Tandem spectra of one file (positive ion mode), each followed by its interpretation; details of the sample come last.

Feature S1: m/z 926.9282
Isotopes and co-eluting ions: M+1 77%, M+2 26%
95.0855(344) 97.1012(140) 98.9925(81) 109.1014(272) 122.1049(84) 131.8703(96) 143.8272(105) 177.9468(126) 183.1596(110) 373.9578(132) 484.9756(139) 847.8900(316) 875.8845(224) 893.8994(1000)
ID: Small ions: 109.1014 C8H13+, 97.1012 C7H13+, 95.0855 C7H11+. Formula: undetermined. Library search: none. RT 14.5 min. CE 35.

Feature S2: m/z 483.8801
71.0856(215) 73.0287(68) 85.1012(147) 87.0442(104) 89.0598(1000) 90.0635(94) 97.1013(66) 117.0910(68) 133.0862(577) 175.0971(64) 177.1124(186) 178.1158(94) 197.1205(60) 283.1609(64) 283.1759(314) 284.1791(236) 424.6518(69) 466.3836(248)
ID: Small ions: 117.0910 C6H13O2+, 97.1013 C7H13+, 89.0598 C4H9O2+, 87.0442 C4H7O2+, 85.1012 C6H13+, 73.0287 C3H5O2+, 71.0856 C5H11+. Formula: undetermined. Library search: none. The spectrum may be mixed. RT 14.5 min. CE 35.

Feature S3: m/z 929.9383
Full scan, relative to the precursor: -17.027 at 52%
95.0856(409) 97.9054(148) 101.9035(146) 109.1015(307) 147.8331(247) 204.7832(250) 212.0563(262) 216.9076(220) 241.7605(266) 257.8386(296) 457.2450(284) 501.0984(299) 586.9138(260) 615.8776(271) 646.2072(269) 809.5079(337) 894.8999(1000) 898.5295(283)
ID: Neutral losses: H2O + NH3 to 894.8999. Small ions: 109.1015 C8H13+, 95.0856 C7H11+. Formula: undetermined. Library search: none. RT 14.6 min. CE 35.

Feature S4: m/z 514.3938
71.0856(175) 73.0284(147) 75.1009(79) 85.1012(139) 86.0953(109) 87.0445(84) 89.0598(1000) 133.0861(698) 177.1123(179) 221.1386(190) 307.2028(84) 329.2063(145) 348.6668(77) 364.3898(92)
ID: Ion formula probably C25H56NO9+. This scan alone may not settle the call. The spectrum may be mixed. RT 14.6 min. CE 35.
Chance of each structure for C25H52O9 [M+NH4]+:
CCCCCCCCCOCCOCCOCCOCCOCCOCCOCCOCCO 0.25
something else 0.75
Annotated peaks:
m/z 221.1386 C10H21O5+
m/z 177.1123 C8H17O4+
m/z 89.0598 C4H9O2+
m/z 87.0445 C4H7O2+
m/z 85.1012 C6H13+
m/z 73.0284 C3H5O2+
m/z 71.0856 C5H11+

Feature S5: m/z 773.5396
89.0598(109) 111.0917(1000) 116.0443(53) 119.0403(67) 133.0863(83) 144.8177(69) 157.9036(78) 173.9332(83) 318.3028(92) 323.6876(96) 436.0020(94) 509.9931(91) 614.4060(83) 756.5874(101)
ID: Small ions: 111.0917 C6H11N2+, 89.0598 C4H9O2+. Formula: undetermined. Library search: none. The spectrum may be mixed. RT 14.6 min. CE 35.

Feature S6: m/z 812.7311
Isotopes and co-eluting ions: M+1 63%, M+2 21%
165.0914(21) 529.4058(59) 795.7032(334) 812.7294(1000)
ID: Ion formula probably C56H94NO2+. RT 14.6 min. CE 35.
Annotated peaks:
m/z 812.7294 precursor
m/z 795.7032 C56H91O2+ (loss of NH3)
m/z 529.4058 C37H53O2+
m/z 165.0914 C10H13O2+

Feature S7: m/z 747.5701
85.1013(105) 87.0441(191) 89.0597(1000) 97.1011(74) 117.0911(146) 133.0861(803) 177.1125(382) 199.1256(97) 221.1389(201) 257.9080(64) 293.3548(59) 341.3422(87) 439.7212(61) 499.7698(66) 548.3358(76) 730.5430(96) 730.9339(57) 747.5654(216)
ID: Small ions: 117.0911 C6H13O2+, 97.1011 C7H13+, 89.0597 C4H9O2+, 87.0441 C4H7O2+, 85.1013 C6H13+. Formula: undetermined. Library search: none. The spectrum may be mixed. RT 14.6 min. CE 35.

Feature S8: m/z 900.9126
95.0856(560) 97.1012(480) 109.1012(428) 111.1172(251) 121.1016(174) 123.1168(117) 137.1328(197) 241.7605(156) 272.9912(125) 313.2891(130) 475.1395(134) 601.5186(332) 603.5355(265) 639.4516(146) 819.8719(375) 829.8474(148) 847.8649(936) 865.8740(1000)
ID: Ion formula probably C60H118NO3+. The spectrum may be mixed. RT 14.6 min. CE 35.
Annotated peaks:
m/z 865.8740 C60H113O2+ (loss of H2O + NH3)
m/z 847.8649 C60H111O+ (loss of 2 H2O + NH3)
m/z 819.8719 C59H111+ (loss of CH7NO3)
m/z 313.2891 C23H37+
m/z 137.1328 C10H17+
m/z 123.1168 C9H15+
m/z 121.1016 C9H13+
m/z 111.1172 C8H15+
m/z 109.1012 C8H13+
m/z 97.1012 C7H13+
m/z 95.0856 C7H11+

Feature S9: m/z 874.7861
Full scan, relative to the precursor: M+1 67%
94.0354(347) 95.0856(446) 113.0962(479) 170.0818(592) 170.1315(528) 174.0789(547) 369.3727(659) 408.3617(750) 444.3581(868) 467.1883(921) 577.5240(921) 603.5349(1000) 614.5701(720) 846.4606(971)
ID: Ion formula probably C55H104NO6+. RT 14.6 min. CE 35.

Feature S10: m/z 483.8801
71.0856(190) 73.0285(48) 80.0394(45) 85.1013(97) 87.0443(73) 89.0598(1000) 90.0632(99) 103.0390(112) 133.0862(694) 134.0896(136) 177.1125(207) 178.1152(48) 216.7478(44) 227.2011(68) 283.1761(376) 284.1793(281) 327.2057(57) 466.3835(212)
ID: Small ions: 103.0390 C4H7O3+, 89.0598 C4H9O2+, 87.0443 C4H7O2+, 85.1013 C6H13+, 71.0856 C5H11+. Formula: undetermined. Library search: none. The spectrum may be mixed. RT 14.6 min. CE 35.

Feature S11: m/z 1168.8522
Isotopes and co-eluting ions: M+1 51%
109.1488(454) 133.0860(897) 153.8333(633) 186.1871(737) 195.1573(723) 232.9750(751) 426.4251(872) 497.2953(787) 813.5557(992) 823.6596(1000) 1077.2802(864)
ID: Ion formula probably C58H122NO21+. This scan alone may not settle the call. RT 14.6 min. CE 35.

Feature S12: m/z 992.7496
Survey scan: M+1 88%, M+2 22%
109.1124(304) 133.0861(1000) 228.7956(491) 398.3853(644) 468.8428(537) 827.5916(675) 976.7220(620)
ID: Composition C50H106NO17+; not identified further. This scan alone may not settle the call. RT 14.6 min. CE 35.

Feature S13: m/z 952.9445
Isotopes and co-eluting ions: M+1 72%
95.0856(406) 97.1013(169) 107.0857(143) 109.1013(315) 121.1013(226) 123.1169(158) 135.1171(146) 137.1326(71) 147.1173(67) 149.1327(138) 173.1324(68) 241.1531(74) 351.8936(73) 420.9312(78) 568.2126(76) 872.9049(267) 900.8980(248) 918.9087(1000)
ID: Small ions: 173.1324 C13H17+, 149.1327 C11H17+, 147.1173 C11H15+, 137.1326 C10H17+, 135.1171 C10H15+, 123.1169 C9H15+, 121.1013 C9H13+, 109.1013 C8H13+, 107.0857 C8H11+, 97.1013 C7H13+, 95.0856 C7H11+. Formula: undetermined. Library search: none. RT 14.6 min. CE 35.

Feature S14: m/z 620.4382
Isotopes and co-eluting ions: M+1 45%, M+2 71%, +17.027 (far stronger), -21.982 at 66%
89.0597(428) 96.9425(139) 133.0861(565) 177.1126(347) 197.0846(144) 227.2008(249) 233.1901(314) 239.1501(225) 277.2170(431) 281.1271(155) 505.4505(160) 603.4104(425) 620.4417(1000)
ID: Neutral losses: NH3 to 603.4104. Small ions: 89.0597 C4H9O2+. Formula: undetermined. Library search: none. RT 14.6 min. CE 35.

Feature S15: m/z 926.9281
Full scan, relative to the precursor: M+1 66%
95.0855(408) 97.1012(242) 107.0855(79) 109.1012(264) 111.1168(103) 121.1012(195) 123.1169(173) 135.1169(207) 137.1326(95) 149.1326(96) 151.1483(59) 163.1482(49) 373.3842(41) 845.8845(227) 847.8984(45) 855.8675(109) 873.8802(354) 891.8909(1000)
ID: Ion formula probably C62H120NO3+. RT 14.7 min. CE 35.
Annotated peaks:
m/z 891.8909 C62H115O2+ (loss of H2O + NH3)
m/z 873.8802 C62H113O+ (loss of 2 H2O + NH3)
m/z 855.8675 C62H111+ (loss of H9NO3)
m/z 847.8984 C61H115+ (loss of CH5NO3)
m/z 845.8845 C61H113+ (loss of CH7NO3)
m/z 373.3842 C27H49+
m/z 163.1482 C12H19+
m/z 151.1483 C11H19+
m/z 149.1326 C11H17+
m/z 137.1326 C10H17+
m/z 135.1169 C10H15+
m/z 123.1169 C9H15+
m/z 121.1012 C9H13+
m/z 111.1168 C8H15+
m/z 109.1012 C8H13+
m/z 107.0855 C8H11+
m/z 97.1012 C7H13+
m/z 95.0855 C7H11+

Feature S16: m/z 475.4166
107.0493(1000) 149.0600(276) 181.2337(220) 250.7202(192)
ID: [M+H]+ of C31H54O3; a weak lead is octadecyl 3-(3-tert-butyl-4-hydroxyphenyl)propanoate, CCCCCCCCCCCCCCCCCCOC(=O)CCc1ccc(O)c(C(C)(C)C)c1 or something close to it. Likely class: Fatty Acyls. This scan alone may not settle the call. RT 14.7 min. CE 35.
Chance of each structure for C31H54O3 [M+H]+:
octadecyl 3-(3-tert-butyl-4-hydroxyphenyl)propanoate, CCCCCCCCCCCCCCCCCCOC(=O)CCc1ccc(O)c(C(C)(C)C)c1 0.65
tetradecyl 3-(3,5-ditert-butyl-4-hydroxyphenyl)propanoate, CCCCCCCCCCCCCCOC(=O)CCc1cc(C(C)(C)C)c(O)c(C(C)(C)C)c1 0.04
something else 0.31
Annotated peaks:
m/z 149.0600 C9H9O2+
m/z 107.0493 C7H7O+

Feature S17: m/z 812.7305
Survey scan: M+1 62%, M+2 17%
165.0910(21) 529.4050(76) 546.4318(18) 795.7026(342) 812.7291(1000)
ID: Ion formula probably C56H94NO2+. RT 14.7 min. CE 35.
Annotated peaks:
m/z 812.7291 precursor
m/z 795.7026 C56H91O2+ (loss of NH3)
m/z 546.4318 C37H56NO2+
m/z 529.4050 C37H53O2+
m/z 165.0910 C10H13O2+

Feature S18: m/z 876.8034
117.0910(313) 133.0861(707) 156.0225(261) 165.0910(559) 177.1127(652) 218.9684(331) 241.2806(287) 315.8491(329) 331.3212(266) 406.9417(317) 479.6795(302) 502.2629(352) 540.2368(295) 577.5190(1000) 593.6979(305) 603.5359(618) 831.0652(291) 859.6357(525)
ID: Ion formula probably C55H106NO6+. The spectrum may be mixed. RT 14.7 min. CE 35.

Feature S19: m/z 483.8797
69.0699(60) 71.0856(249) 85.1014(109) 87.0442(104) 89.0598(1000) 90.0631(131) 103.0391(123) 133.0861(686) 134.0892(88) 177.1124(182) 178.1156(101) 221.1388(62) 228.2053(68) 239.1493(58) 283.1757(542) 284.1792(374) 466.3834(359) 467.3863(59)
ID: Small ions: 103.0391 C4H7O3+, 89.0598 C4H9O2+, 87.0442 C4H7O2+, 85.1014 C6H13+, 71.0856 C5H11+, 69.0699 C5H9+. Formula: undetermined. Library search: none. The spectrum may be mixed. RT 14.7 min. CE 35.

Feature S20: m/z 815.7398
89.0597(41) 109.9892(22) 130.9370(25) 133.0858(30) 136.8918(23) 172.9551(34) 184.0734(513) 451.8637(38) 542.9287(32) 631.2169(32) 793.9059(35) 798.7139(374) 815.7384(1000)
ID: Neutral losses: NH3 to 798.7139. Small ions: 89.0597 C4H9O2+. Formula: undetermined. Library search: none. The spectrum may be mixed. RT 14.7 min. CE 35.

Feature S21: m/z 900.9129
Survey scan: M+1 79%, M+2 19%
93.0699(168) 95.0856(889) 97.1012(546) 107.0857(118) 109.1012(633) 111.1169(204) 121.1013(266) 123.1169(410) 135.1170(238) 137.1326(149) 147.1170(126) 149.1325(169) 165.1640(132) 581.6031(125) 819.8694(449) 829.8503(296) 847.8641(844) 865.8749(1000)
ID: Ion formula probably C60H118NO3+. RT 14.7 min. CE 35.
Annotated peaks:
m/z 865.8749 C60H113O2+ (loss of H2O + NH3)
m/z 847.8641 C60H111O+ (loss of 2 H2O + NH3)
m/z 829.8503 C60H109+ (loss of H9NO3)
m/z 819.8694 C59H111+ (loss of CH7NO3)
m/z 165.1640 C12H21+
m/z 149.1325 C11H17+
m/z 147.1170 C11H15+
m/z 137.1326 C10H17+
m/z 135.1170 C10H15+
m/z 123.1169 C9H15+
m/z 121.1013 C9H13+
m/z 111.1169 C8H15+
m/z 109.1012 C8H13+
m/z 107.0857 C8H11+
m/z 97.1012 C7H13+
m/z 95.0856 C7H11+
m/z 93.0699 C7H9+

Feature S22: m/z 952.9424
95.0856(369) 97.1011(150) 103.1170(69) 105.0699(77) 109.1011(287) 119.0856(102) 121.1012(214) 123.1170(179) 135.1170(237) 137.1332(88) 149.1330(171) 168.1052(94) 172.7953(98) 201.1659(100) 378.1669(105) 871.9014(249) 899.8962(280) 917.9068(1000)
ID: Small ions: 149.1330 C11H17+, 135.1170 C10H15+, 123.1170 C9H15+, 121.1012 C9H13+, 119.0856 C9H11+, 109.1011 C8H13+, 105.0699 C8H9+, 97.1011 C7H13+, 95.0856 C7H11+. Formula: undetermined. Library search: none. RT 14.7 min. CE 35.

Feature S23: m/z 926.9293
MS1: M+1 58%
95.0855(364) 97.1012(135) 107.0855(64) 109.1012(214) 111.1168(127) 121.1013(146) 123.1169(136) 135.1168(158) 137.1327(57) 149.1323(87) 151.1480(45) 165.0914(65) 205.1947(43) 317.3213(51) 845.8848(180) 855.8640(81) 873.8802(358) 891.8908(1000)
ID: Ion formula probably C62H120NO3+. RT 14.7 min. CE 35.
Annotated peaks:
m/z 891.8908 C62H115O2+ (loss of H2O + NH3)
m/z 873.8802 C62H113O+ (loss of 2 H2O + NH3)
m/z 845.8848 C61H113+ (loss of CH7NO3)
m/z 317.3213 C23H41+
m/z 205.1947 C15H25+
m/z 165.0914 C10H13O2+
m/z 151.1480 C11H19+
m/z 149.1323 C11H17+
m/z 137.1327 C10H17+
m/z 135.1168 C10H15+
m/z 123.1169 C9H15+
m/z 121.1013 C9H13+
m/z 111.1168 C8H15+
m/z 109.1012 C8H13+
m/z 107.0855 C8H11+
m/z 97.1012 C7H13+
m/z 95.0855 C7H11+

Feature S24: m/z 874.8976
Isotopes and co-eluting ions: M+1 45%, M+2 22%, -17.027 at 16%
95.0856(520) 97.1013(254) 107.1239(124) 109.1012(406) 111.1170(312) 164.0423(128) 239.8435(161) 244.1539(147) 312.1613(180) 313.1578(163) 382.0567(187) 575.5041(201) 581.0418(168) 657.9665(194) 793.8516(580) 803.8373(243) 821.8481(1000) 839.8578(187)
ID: Neutral losses: H2O + NH3 to 839.8578. Small ions: 111.1170 C8H15+, 109.1012 C8H13+, 97.1013 C7H13+, 95.0856 C7H11+. Formula: undetermined. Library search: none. RT 14.7 min. CE 35.

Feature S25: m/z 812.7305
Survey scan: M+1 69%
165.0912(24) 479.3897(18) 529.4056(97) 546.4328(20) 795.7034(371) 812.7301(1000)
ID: Ion formula probably C56H94NO2+. RT 14.7 min. CE 35.
Annotated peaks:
m/z 812.7301 precursor
m/z 795.7034 C56H91O2+ (loss of NH3)
m/z 546.4328 C37H56NO2+
m/z 529.4056 C37H53O2+
m/z 479.3897 C33H51O2+
m/z 165.0912 C10H13O2+

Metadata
Organism: Homo sapiens
Mass spectrometer: Obitrap ID-X Tribrid
Decomposition stage: Skeletonised
Material: tibial bone
Clinical group: deceased body donor
Time: 219 days post-mortem
Method: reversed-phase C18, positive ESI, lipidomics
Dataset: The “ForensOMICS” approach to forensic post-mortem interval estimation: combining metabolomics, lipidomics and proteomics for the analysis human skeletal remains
